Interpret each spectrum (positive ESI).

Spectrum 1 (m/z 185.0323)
strong (>30%): 70.0654 [C4H8N+] 125.0708
medium (5-30%): 84.0808 95.0602 [C5H7N2+] 112.0869 116.0705 [C5H10NO2+] 139.0865 149.0710 167.0814 167.1180
Identity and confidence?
Tentatively Glutamine, NC(=O)CCC(N)C(=O)O (C5H10N2O3, [M+K]+). This ion alone may not settle the call. Elutes at 16 s.

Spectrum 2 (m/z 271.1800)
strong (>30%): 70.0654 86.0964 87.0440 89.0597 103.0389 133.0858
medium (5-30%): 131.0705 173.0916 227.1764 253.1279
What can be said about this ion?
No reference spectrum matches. Formula: undetermined. Small ions: 86.0964 C5H12N+, 70.0654 C4H8N+. Possible markers: 86.0964 (leucine or isoleucine immonium), 70.0654 (proline immonium). Elutes at 55 s.

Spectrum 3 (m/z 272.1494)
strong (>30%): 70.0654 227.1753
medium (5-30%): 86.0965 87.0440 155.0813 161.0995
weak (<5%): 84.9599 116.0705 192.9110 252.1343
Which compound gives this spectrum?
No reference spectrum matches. Formula: undetermined. Small ions: 87.0440 C4H7O2+, 86.0965 C5H12N+, 70.0654 C4H8N+. Possible markers: 70.0654 (proline immonium). Elutes at 57 s.

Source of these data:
Species: Homo sapiens
Instrument: Q Exactive
Time: 16:00 h
Extract: 80% methanol
Material: saliva
Data set: SEED - Saliva Dataset
Repository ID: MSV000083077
